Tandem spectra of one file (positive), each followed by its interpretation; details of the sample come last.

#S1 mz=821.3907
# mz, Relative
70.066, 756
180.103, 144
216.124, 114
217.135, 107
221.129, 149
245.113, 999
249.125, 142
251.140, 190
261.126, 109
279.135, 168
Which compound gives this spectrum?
Ion formula probably C38H57N6O14+. Estimated probability 0.72. tR 4.4 min.
Peaks:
  m/z 261.126 C17H15N3+•
  m/z 251.140 C13H19N2O3+
  m/z 249.125 C13H17N2O3+
  m/z 245.113 C10H17N2O5+
  m/z 221.129 C12H17N2O2+
  m/z 217.135 C13H17N2O+
  m/z 180.103 C10H14NO2+
  m/z 70.066 C4H8N+

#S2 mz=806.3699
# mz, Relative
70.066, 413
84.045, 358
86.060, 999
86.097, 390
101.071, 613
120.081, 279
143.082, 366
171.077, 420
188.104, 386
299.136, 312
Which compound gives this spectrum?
Fragments with one fitting formula: 171.077 C7H11N2O3+, 143.082 C6H11N2O2+, 120.081 C8H10N+, 101.071 C4H9N2O+, 86.097 C5H12N+, 86.060 C4H8NO+, 84.045 C4H6NO+, 70.066 C4H8N+. Often a marker: 120.081 (phenylalanine immonium), 86.097 (leucine or isoleucine immonium), 84.045 (glutamate or glutamine fragment); isomers are possible. tR 4.4 min.

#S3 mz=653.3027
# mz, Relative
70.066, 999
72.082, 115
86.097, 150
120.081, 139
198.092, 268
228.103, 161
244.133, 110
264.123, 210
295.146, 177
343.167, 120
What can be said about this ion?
Ion C30H45N4O12+, likely [M+H]+ of C30H44N4O12; structure open. Estimated probability 0.85. tR 4.4 min.
Peaks:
  m/z 343.167 C19H23N2O4+
  m/z 295.146 C18H19N2O2+
  m/z 264.123 C14H18NO4+
  m/z 228.103 C14H14NO2+
  m/z 198.092 C13H12NO+
  m/z 120.081 C8H10N+
  m/z 86.097 C5H12N+
  m/z 72.082 C4H10N+
  m/z 70.066 C4H8N+
Possible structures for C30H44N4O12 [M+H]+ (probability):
  CC(C)C(NC(=O)C(CCC(=O)O)NC(=O)C1CCCN1C(=O)C(Cc1ccccc1)NCC(=O)C(O)C(O)C(O)CO)C(=O)O (in silico) (0.12)
  none of these (0.88)

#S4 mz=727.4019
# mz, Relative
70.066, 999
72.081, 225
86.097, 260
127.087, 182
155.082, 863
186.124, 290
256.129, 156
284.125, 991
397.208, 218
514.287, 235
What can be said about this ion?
Ion formula probably C32H55N8O11+. Estimated probability 0.64. tR 4.5 min.
Peaks:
  m/z 514.287 C23H40N5O8+
  m/z 256.129 C11H18N3O4+
  m/z 186.124 C8H16N3O2+
  m/z 155.082 C7H11N2O2+
  m/z 127.087 C6H11N2O+
  m/z 86.097 C5H12N+
  m/z 72.081 C4H10N+
  m/z 70.066 C4H8N+

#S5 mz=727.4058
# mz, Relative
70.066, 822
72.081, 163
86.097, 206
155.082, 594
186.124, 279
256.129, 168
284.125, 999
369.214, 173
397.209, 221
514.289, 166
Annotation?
Fragments with one fitting formula: 155.082 C7H11N2O2+, 86.097 C5H12N+, 72.081 C4H10N+, 70.066 C4H8N+. Often a marker: 86.097 (leucine or isoleucine immonium), 70.066 (proline immonium); isomers are possible. tR 4.5 min.

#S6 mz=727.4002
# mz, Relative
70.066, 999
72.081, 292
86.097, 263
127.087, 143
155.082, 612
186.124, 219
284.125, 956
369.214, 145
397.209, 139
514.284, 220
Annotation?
Ion formula probably C32H55N8O11+. Estimated probability 0.64. tR 4.5 min.
Peaks:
  m/z 514.284 C18H40N7O10+
  m/z 186.124 C8H16N3O2+
  m/z 155.082 C7H11N2O2+
  m/z 127.087 C6H11N2O+
  m/z 86.097 C5H12N+
  m/z 72.081 C4H10N+
  m/z 70.066 C4H8N+

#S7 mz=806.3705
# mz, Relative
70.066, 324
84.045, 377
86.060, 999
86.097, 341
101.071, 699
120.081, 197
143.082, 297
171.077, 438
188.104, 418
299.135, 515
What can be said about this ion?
Fragments with one fitting formula: 171.077 C7H11N2O3+, 143.082 C6H11N2O2+, 120.081 C8H10N+, 101.071 C4H9N2O+, 86.097 C5H12N+, 86.060 C4H8NO+, 84.045 C4H6NO+, 70.066 C4H8N+. Often a marker: 120.081 (phenylalanine immonium), 86.097 (leucine or isoleucine immonium), 84.045 (glutamate or glutamine fragment); isomers are possible. tR 4.5 min.

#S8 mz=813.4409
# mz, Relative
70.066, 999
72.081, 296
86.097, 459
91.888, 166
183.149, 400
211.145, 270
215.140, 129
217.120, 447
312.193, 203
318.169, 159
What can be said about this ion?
Ion formula probably C36H61N8O13+. This scan alone may not settle the call. Estimated probability 0.66. tR 4.5 min.
Peaks:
  m/z 215.140 C10H19N2O3+
  m/z 211.145 C11H19N2O2+
  m/z 183.149 C10H19N2O+
  m/z 86.097 C5H12N+
  m/z 72.081 C4H10N+
  m/z 70.066 C4H8N+

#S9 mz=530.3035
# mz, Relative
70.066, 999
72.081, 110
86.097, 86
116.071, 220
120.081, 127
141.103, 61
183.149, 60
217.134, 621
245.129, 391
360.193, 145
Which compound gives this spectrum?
Fragments with one fitting formula: 141.103 C7H13N2O+, 120.081 C8H10N+, 116.071 C5H10NO2+, 86.097 C5H12N+, 72.081 C4H10N+, 70.066 C4H8N+. Often a marker: 70.066 (proline immonium); isomers are possible. tR 4.5 min.

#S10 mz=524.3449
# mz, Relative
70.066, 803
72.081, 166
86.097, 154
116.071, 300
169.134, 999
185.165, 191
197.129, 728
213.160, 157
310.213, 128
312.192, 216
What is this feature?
[M+H]+ of C26H45N5O6; a weak lead is CC(C)CC(NC(=O)C(N)C(C)C)C(=O)N1CCCC1C(=O)NC(C(=O)N1CCCC1C(=O)O)C(C)C or something close to it. Estimated probability 0.61. tR 4.5 min.
Peaks:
  m/z 312.192 C15H26N3O4+
  m/z 310.213 C16H28N3O3+
  m/z 213.160 C11H21N2O2+
  m/z 197.129 C10H17N2O2+
  m/z 185.165 C10H21N2O+
  m/z 169.134 C9H17N2O+
  m/z 116.071 C5H10NO2+
  m/z 86.097 C5H12N+
  m/z 72.081 C4H10N+
  m/z 70.066 C4H8N+
Possible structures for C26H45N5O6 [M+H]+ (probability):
  CC(C)CC(NC(=O)C(N)C(C)C)C(=O)N1CCCC1C(=O)NC(C(=O)N1CCCC1C(=O)O)C(C)C (0.61)
  CCC(C)C(NC(=O)C(N)C(C)C)C(=O)N1CCCC1C(=O)NC(C(=O)N1CCCC1C(=O)O)C(C)C (in silico) (0.03)
  none of these (0.36)

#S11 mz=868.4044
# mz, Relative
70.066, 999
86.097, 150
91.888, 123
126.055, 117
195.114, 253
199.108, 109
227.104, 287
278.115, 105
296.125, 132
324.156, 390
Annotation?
Ion C37H58N9O15+, likely [M+H]+ of C37H57N9O15; structure open. Estimated probability 0.85. tR 4.5 min.
Peaks:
  m/z 199.108 C9H15N2O3+
  m/z 195.114 C10H15N2O2+
  m/z 126.055 C6H8NO2+
  m/z 86.097 C5H12N+
  m/z 70.066 C4H8N+

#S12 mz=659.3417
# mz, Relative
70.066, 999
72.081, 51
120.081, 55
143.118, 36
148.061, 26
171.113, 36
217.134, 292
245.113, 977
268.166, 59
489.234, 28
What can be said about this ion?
[M+H]+ of C32H46N6O9; probably CC(NC(=O)C(N)C(C)C)C(=O)N1CCCC1C(=O)NC(Cc1ccccc1)C(=O)N1CCCC1C(=O)NC(CCC(=O)O)C(=O)O or a near isomer. Likely class: Carboxylic acids and derivatives. Estimated probability 0.74. tR 4.5 min.
Peaks:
  m/z 268.166 C13H22N3O3+
  m/z 245.113 C10H17N2O5+
  m/z 217.134 C13H17N2O+
  m/z 120.081 C8H10N+
  m/z 72.081 C4H10N+
  m/z 70.066 C4H8N+
Possible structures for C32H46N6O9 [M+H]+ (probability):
  CC(NC(=O)C(N)C(C)C)C(=O)N1CCCC1C(=O)NC(Cc1ccccc1)C(=O)N1CCCC1C(=O)NC(CCC(=O)O)C(=O)O (0.74)
  none of these (0.26)

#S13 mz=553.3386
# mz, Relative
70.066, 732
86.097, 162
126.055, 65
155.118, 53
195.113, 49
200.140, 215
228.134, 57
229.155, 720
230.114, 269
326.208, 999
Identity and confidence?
Ion formula probably C26H45N6O7+. This scan alone may not settle the call. Estimated probability 0.72. tR 4.5 min.
Peaks:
  m/z 326.208 C16H28N3O4+
  m/z 230.114 C9H16N3O4+
  m/z 229.155 C11H21N2O3+
  m/z 228.134 C10H18N3O3+
  m/z 200.140 C9H18N3O2+
  m/z 195.113 C10H15N2O2+
  m/z 155.118 C8H15N2O+
  m/z 126.055 C6H8NO2+
  m/z 86.097 C5H12N+
  m/z 70.066 C4H8N+
Possible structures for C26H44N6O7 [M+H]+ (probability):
  CCC(C)C(NC(=O)C(N)CC(N)=O)C(=O)N1CCCC1C(=O)N1CCCC1C(=O)NC(CC(C)C)C(=O)O (0.22)
  CCC(C)C(NC(=O)C1CCCN1C(=O)C1CCCN1C(=O)C(NC(=O)C(N)CC(N)=O)C(C)CC)C(=O)O (in silico) (0.06)
  none of these (0.72)

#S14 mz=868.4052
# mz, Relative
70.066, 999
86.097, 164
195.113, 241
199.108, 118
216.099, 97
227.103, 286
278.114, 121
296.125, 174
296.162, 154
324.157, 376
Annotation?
Ion C37H58N9O15+, likely [M+H]+ of C37H57N9O15; structure open. Likely class: Polypeptides. Estimated probability 0.87. tR 4.6 min.
Peaks:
  m/z 278.114 C13H16N3O4+
  m/z 227.103 C10H15N2O4+
  m/z 199.108 C9H15N2O3+
  m/z 195.113 C10H15N2O2+
  m/z 86.097 C5H12N+
  m/z 70.066 C4H8N+

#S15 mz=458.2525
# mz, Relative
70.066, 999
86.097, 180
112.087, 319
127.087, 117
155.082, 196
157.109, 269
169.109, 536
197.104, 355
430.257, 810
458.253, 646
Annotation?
Ion formula probably C22H32N7O4+. Estimated probability 0.80. tR 4.6 min.
Peaks:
  m/z 458.253 C22H32N7O4+ (precursor)
  m/z 430.257 C21H32N7O3+ (CO lost)
  m/z 197.104 C8H13N4O2+
  m/z 169.109 C7H13N4O+
  m/z 157.109 C6H13N4O+
  m/z 155.082 C7H11N2O2+
  m/z 127.087 C6H11N2O+
  m/z 112.087 C5H10N3+
  m/z 86.097 C5H12N+
  m/z 70.066 C4H8N+
Possible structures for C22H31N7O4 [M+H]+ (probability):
  N=C(N)NCCCC1NC(=O)CNC(=O)C2CCCN2C(=O)C(Cc2ccccc2)NC1=O (in silico) (0.08)
  N=C(N)NCCCC1NC(=O)C(Cc2ccccc2)NC(=O)C2CCCN2C(=O)CNC1=O (in silico) (0.04)
  none of these (0.88)

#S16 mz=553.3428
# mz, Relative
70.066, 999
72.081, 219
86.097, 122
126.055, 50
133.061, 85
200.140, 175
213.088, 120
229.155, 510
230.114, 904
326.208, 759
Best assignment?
Candidate ion formulas, none certain: C28H49N4O5S+ (100% of fragment height). Fragments with one fitting formula: 86.097 C5H12N+, 72.081 C4H10N+, 70.066 C4H8N+. Often a marker: 70.066 (proline immonium); isomers are possible. tR 4.6 min.

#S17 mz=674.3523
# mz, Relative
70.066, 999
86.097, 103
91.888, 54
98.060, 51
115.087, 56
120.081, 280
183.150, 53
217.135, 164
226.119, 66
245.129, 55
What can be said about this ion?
[M+H]+ of C32H47N7O9; a weak lead is CC(C)C(NC(=O)C(CO)NC(=O)C(CCC(N)=O)NC(=O)C1CCCN1C(=O)C1CCCN1C(=O)C(N)Cc1ccccc1)C(=O)O or something close to it. Likely class: Polypeptides. Estimated probability 0.68. tR 4.6 min.
Peaks:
  m/z 245.129 C14H17N2O2+
  m/z 226.119 C10H16N3O3+
  m/z 217.135 C13H17N2O+
  m/z 183.150 C10H19N2O+
  m/z 120.081 C8H10N+
  m/z 115.087 C5H11N2O+
  m/z 98.060 C5H8NO+
  m/z 86.097 C5H12N+
  m/z 70.066 C4H8N+
Possible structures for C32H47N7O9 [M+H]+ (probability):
  CC(C)C(NC(=O)C(CO)NC(=O)C(CCC(N)=O)NC(=O)C1CCCN1C(=O)C1CCCN1C(=O)C(N)Cc1ccccc1)C(=O)O (0.68)
  none of these (0.32)

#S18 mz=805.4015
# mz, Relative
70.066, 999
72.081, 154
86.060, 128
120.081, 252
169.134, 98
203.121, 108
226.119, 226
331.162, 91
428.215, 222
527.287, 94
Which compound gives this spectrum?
Ion formula probably C37H55N8O12+. What was isolated is the M+2 isotope of that ion. Estimated probability 0.54. tR 4.6 min.

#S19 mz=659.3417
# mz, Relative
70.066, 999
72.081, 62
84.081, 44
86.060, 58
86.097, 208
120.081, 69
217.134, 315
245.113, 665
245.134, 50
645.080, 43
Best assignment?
[M+H]+ of C32H46N6O9; probably CC(NC(=O)C(N)C(C)C)C(=O)N1CCCC1C(=O)NC(Cc1ccccc1)C(=O)N1CCCC1C(=O)NC(CCC(=O)O)C(=O)O or a near isomer. Likely class: Carboxylic acids and derivatives. Estimated probability 0.71. tR 4.6 min.
Peaks:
  m/z 245.134 C19H17+
  m/z 245.113 C10H17N2O5+
  m/z 217.134 C13H17N2O+
  m/z 120.081 C8H10N+
  m/z 86.097 C5H12N+
  m/z 86.060 C4H8NO+
  m/z 84.081 C5H10N+
  m/z 72.081 C4H10N+
  m/z 70.066 C4H8N+
Possible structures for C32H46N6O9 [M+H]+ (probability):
  CC(NC(=O)C(N)C(C)C)C(=O)N1CCCC1C(=O)NC(Cc1ccccc1)C(=O)N1CCCC1C(=O)NC(CCC(=O)O)C(=O)O (0.71)
  none of these (0.29)

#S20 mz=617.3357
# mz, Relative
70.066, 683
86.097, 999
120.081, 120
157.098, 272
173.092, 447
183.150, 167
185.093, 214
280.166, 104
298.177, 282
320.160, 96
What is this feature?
Fragments with one fitting formula: 173.092 C7H13N2O3+, 157.098 C7H13N2O2+, 120.081 C8H10N+, 86.097 C5H12N+, 70.066 C4H8N+. Often a marker: 86.097 (leucine or isoleucine immonium), 70.066 (proline immonium); isomers are possible. tR 4.7 min.

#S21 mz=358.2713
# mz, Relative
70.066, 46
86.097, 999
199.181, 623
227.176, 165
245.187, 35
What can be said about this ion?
Ion C18H36N3O4+, likely [M+H]+ of C18H35N3O4; structure open. Estimated probability 0.99. tR 4.7 min.
Peaks:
  m/z 227.176 C12H23N2O2+ (C6H13NO2 lost)
  m/z 199.181 C11H23N2O+ (C7H13NO3 lost)
  m/z 86.097 C5H12N+
  m/z 70.066 C4H8N+
Possible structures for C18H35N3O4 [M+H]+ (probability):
  Leu-leu-leu, CC(C)CC(N)C(=O)NC(CC(C)C)C(=O)NC(CC(C)C)C(=O)O (0.15)
  Ile-Ile-Ile, CCC(C)C(N)C(=O)NC(C(=O)NC(C(=O)O)C(C)CC)C(C)CC (0.04)
  none of these (0.81)

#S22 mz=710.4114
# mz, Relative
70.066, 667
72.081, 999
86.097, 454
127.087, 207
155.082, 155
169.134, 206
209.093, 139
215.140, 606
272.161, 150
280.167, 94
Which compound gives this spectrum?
[M+H]+ of C33H55N7O10; probably CC(C)CC(NC(=O)C(NC(=O)C1CCCN1C(=O)C(N)CCC(=O)O)C(C)C)C(=O)NCC(=O)N1CCCC1C(=O)NC(C(=O)O)C(C)C or a near isomer. Estimated probability 0.74. tR 4.7 min.
Peaks:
  m/z 280.167 C14H22N3O3+
  m/z 215.140 C10H19N2O3+
  m/z 209.093 C10H13N2O3+
  m/z 169.134 C9H17N2O+
  m/z 155.082 C7H11N2O2+
  m/z 127.087 C6H11N2O+
  m/z 86.097 C5H12N+
  m/z 72.081 C4H10N+
  m/z 70.066 C4H8N+
Possible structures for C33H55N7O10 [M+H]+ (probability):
  CC(C)CC(NC(=O)C(NC(=O)C1CCCN1C(=O)C(N)CCC(=O)O)C(C)C)C(=O)NCC(=O)N1CCCC1C(=O)NC(C(=O)O)C(C)C (0.74)
  none of these (0.26)

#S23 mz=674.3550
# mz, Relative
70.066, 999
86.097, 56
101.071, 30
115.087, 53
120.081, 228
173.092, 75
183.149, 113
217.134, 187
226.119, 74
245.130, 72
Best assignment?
[M+H]+ of C32H47N7O9; a weak lead is CC(C)C(NC(=O)C(CO)NC(=O)C(CCC(N)=O)NC(=O)C1CCCN1C(=O)C1CCCN1C(=O)C(N)Cc1ccccc1)C(=O)O or something close to it. Likely class: Polypeptides. Estimated probability 0.68. tR 4.7 min.
Peaks:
  m/z 245.130 C14H17N2O2+
  m/z 226.119 C10H16N3O3+
  m/z 217.134 C13H17N2O+
  m/z 183.149 C10H19N2O+
  m/z 173.092 C7H13N2O3+
  m/z 120.081 C8H10N+
  m/z 115.087 C5H11N2O+
  m/z 86.097 C5H12N+
  m/z 70.066 C4H8N+
Possible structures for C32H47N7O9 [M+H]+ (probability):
  CC(C)C(NC(=O)C(CO)NC(=O)C(CCC(N)=O)NC(=O)C1CCCN1C(=O)C1CCCN1C(=O)C(N)Cc1ccccc1)C(=O)O (0.68)
  none of these (0.32)

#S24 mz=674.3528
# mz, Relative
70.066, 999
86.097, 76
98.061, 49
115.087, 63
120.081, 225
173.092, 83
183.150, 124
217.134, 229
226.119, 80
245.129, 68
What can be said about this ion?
[M+H]+ of C32H47N7O9; a weak lead is CC(C)C(NC(=O)C(CO)NC(=O)C(CCC(N)=O)NC(=O)C1CCCN1C(=O)C1CCCN1C(=O)C(N)Cc1ccccc1)C(=O)O or something close to it. Estimated probability 0.68. tR 4.7 min.
Peaks:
  m/z 245.129 C14H17N2O2+
  m/z 226.119 C10H16N3O3+
  m/z 217.134 C13H17N2O+
  m/z 183.150 C10H19N2O+
  m/z 173.092 C7H13N2O3+
  m/z 120.081 C8H10N+
  m/z 115.087 C5H11N2O+
  m/z 98.061 C5H8NO+
  m/z 86.097 C5H12N+
  m/z 70.066 C4H8N+
Possible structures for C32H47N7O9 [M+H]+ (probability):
  CC(C)C(NC(=O)C(CO)NC(=O)C(CCC(N)=O)NC(=O)C1CCCN1C(=O)C1CCCN1C(=O)C(N)Cc1ccccc1)C(=O)O (0.68)
  none of these (0.32)

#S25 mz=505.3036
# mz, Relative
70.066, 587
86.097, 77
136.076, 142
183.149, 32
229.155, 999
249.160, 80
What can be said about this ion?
[M+H]+ of C26H40N4O6; a weak lead is CCC(C)C(NC(=O)C1CCCN1C(=O)C(NC(=O)C(N)Cc1ccc(O)cc1)C(C)CC)C(=O)O or something close to it. Estimated probability 0.53. tR 4.8 min.
Peaks:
  m/z 249.160 C14H21N2O2+
  m/z 229.155 C11H21N2O3+
  m/z 136.076 C8H10NO+
  m/z 86.097 C5H12N+
  m/z 70.066 C4H8N+

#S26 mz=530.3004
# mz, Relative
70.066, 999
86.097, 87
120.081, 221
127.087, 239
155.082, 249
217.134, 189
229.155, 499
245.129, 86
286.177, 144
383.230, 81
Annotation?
[M+H]+ of C27H39N5O6; a weak lead is CCC(C)C(NC(=O)C1CCCN1C(=O)CNC(=O)C1CCCN1C(=O)C(N)Cc1ccccc1)C(=O)O or something close to it. Likely class: Polypeptides. Estimated probability 0.53. tR 4.8 min.
Peaks:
  m/z 383.230 C18H31N4O5+ (C9H9NO lost)
  m/z 286.177 C13H24N3O4+
  m/z 245.129 C14H17N2O2+
  m/z 229.155 C11H21N2O3+
  m/z 217.134 C13H17N2O+
  m/z 155.082 C7H11N2O2+
  m/z 127.087 C6H11N2O+
  m/z 120.081 C8H10N+
  m/z 86.097 C5H12N+
  m/z 70.066 C4H8N+
Possible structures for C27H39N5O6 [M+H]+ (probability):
  CCC(C)C(NC(=O)C1CCCN1C(=O)CNC(=O)C1CCCN1C(=O)C(N)Cc1ccccc1)C(=O)O (0.40)
  CC(C)CC(NC(=O)C1CCCN1C(=O)CNC(=O)C1CCCN1C(=O)C(N)Cc1ccccc1)C(=O)O (in silico) (0.04)
  none of these (0.56)

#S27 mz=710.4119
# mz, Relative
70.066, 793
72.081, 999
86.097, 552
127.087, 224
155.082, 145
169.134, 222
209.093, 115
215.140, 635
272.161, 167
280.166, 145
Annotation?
[M+H]+ of C33H55N7O10; probably CC(C)CC(NC(=O)C(NC(=O)C1CCCN1C(=O)C(N)CCC(=O)O)C(C)C)C(=O)NCC(=O)N1CCCC1C(=O)NC(C(=O)O)C(C)C or a near isomer. Estimated probability 0.74. tR 4.8 min.
Peaks:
  m/z 280.166 C14H22N3O3+
  m/z 272.161 C12H22N3O4+
  m/z 215.140 C10H19N2O3+
  m/z 209.093 C10H13N2O3+
  m/z 169.134 C9H17N2O+
  m/z 155.082 C7H11N2O2+
  m/z 127.087 C6H11N2O+
  m/z 86.097 C5H12N+
  m/z 72.081 C4H10N+
  m/z 70.066 C4H8N+
Possible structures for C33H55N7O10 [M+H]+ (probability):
  CC(C)CC(NC(=O)C(NC(=O)C1CCCN1C(=O)C(N)CCC(=O)O)C(C)C)C(=O)NCC(=O)N1CCCC1C(=O)NC(C(=O)O)C(C)C (0.74)
  none of these (0.26)

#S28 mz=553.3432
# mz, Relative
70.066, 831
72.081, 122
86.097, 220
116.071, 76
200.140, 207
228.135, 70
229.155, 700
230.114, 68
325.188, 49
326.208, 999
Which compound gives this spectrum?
Candidate ion formulas, none certain: C28H49N4O5S+ (97% of fragment height). Fragments with one fitting formula: 116.071 C5H10NO2+, 86.097 C5H12N+, 72.081 C4H10N+, 70.066 C4H8N+. Often a marker: 86.097 (leucine or isoleucine immonium), 70.066 (proline immonium); isomers are possible. tR 4.8 min.

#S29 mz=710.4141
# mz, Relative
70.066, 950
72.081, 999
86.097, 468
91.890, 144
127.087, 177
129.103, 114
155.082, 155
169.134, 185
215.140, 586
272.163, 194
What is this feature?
Fragments with one fitting formula: 169.134 C9H17N2O+, 129.103 C6H13N2O+, 127.087 C6H11N2O+, 86.097 C5H12N+, 72.081 C4H10N+, 70.066 C4H8N+. Often a marker: 86.097 (leucine or isoleucine immonium), 70.066 (proline immonium); isomers are possible. tR 4.9 min.

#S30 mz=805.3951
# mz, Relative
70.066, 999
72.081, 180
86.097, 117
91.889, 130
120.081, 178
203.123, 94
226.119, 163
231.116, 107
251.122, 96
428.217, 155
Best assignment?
Ion C37H57N8O10S+, likely [M+H]+ of C37H56N8O10S; structure open. Estimated probability 0.88. tR 4.9 min.
Peaks:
  m/z 226.119 C10H16N3O3+
  m/z 203.123 C9H19N2OS+
  m/z 120.081 C8H10N+
  m/z 86.097 C5H12N+
  m/z 72.081 C4H10N+
  m/z 70.066 C4H8N+
Possible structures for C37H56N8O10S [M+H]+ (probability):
  CSCCC(NC(=O)C(N)C(C)C)C(=O)NC(Cc1ccccc1)C(=O)N1CCCC1C(=O)N1CCCC1C(=O)NC(CCC(N)=O)C(=O)NC(CO)C(=O)O (in silico) (0.19)
  none of these (0.81)

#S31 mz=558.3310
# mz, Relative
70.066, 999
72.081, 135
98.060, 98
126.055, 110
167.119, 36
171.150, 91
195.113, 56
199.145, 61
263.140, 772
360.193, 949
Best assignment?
[M+H]+ of C29H43N5O6; probably CC(C)C(N)C(=O)NC(C(=O)N1CCCC1C(=O)N1CCCC1C(=O)NC(Cc1ccccc1)C(=O)O)C(C)C or a near isomer. Likely class: Polypeptides. Estimated probability 0.77. tR 4.9 min.
Peaks:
  m/z 360.193 C19H26N3O4+ (C10H18N2O2 lost)
  m/z 263.140 C14H19N2O3+
  m/z 199.145 C10H19N2O2+
  m/z 195.113 C10H15N2O2+
  m/z 171.150 C9H19N2O+
  m/z 126.055 C6H8NO2+
  m/z 98.060 C5H8NO+
  m/z 72.081 C4H10N+
  m/z 70.066 C4H8N+
Possible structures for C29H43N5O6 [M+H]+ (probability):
  CC(C)C(N)C(=O)NC(C(=O)N1CCCC1C(=O)N1CCCC1C(=O)NC(Cc1ccccc1)C(=O)O)C(C)C (0.77)
  none of these (0.23)

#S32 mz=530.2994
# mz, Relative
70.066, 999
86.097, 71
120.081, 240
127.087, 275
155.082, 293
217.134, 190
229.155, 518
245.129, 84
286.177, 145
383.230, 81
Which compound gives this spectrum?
[M+H]+ of C27H39N5O6; a weak lead is CCC(C)C(NC(=O)C1CCCN1C(=O)CNC(=O)C1CCCN1C(=O)C(N)Cc1ccccc1)C(=O)O or something close to it. Likely class: Polypeptides. Estimated probability 0.53. tR 4.9 min.
Peaks:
  m/z 383.230 C18H31N4O5+ (C9H9NO lost)
  m/z 286.177 C13H24N3O4+
  m/z 245.129 C14H17N2O2+
  m/z 229.155 C11H21N2O3+
  m/z 217.134 C13H17N2O+
  m/z 155.082 C7H11N2O2+
  m/z 127.087 C6H11N2O+
  m/z 120.081 C8H10N+
  m/z 86.097 C5H12N+
  m/z 70.066 C4H8N+
Possible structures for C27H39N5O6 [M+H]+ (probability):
  CCC(C)C(NC(=O)C1CCCN1C(=O)CNC(=O)C1CCCN1C(=O)C(N)Cc1ccccc1)C(=O)O (0.40)
  CC(C)CC(NC(=O)C1CCCN1C(=O)CNC(=O)C1CCCN1C(=O)C(N)Cc1ccccc1)C(=O)O (in silico) (0.04)
  none of these (0.56)

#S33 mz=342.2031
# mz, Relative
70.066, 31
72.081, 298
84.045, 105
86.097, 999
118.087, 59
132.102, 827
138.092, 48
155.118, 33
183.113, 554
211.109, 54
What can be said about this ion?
Ion C16H28N3O5+, likely [M+H]+ of C16H27N3O5; structure open. Likely class: Carboxylic acids and derivatives. Estimated probability 0.83. tR 4.9 min.
Peaks:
  m/z 211.109 C10H15N2O3+ (C6H13NO2 lost)
  m/z 183.113 C9H15N2O2+ (C7H13NO3 lost)
  m/z 138.092 C8H12NO+
  m/z 132.102 C6H14NO2+
  m/z 118.087 C5H12NO2+
  m/z 86.097 C5H12N+
  m/z 84.045 C4H6NO+
  m/z 72.081 C4H10N+
Possible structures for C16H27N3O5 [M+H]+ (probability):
  CC(C)CC(NC(=O)C(NC(=O)C1CCC(=O)N1)C(C)C)C(=O)O (in silico) (0.09)
  CCC(C)C(NC(=O)C(NC(=O)C1CCC(=O)N1)C(C)C)C(=O)O (in silico) (0.04)
  none of these (0.87)

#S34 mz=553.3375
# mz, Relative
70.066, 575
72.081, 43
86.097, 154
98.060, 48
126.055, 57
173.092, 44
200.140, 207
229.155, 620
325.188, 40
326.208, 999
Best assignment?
[M+H]+ of C26H44N6O7; a weak lead is CCC(C)C(NC(=O)C(N)CC(N)=O)C(=O)N1CCCC1C(=O)N1CCCC1C(=O)NC(CC(C)C)C(=O)O or something close to it. This scan alone may not settle the call. Estimated probability 0.52. tR 4.9 min.
Peaks:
  m/z 326.208 C16H28N3O4+
  m/z 325.188 C15H25N4O4+
  m/z 229.155 C11H21N2O3+
  m/z 200.140 C9H18N3O2+
  m/z 173.092 C7H13N2O3+
  m/z 126.055 C6H8NO2+
  m/z 98.060 C5H8NO+
  m/z 86.097 C5H12N+
  m/z 72.081 C4H10N+
  m/z 70.066 C4H8N+
Possible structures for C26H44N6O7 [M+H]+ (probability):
  CCC(C)C(NC(=O)C(N)CC(N)=O)C(=O)N1CCCC1C(=O)N1CCCC1C(=O)NC(CC(C)C)C(=O)O (0.28)
  CCC(C)C(NC(=O)C1CCCN1C(=O)C1CCCN1C(=O)C(NC(=O)C(N)CC(N)=O)C(C)CC)C(=O)O (in silico) (0.08)
  none of these (0.64)

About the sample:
Species: Bacteroides thetaiotaomicron
Mass spectrometer: Q Exactive
Preparation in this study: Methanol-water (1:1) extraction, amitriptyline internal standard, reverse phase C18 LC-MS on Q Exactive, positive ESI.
Extract: methanol-water (1:1)
Method: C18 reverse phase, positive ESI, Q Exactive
Medium: diluted BHI
Setting: anaerobic
Time: 24 h
Material: culture supernatant
Strain: VPI-5482
Treatment: IQ
Dose: 20 uL
Project: Bacteroides thetaiotaomicron
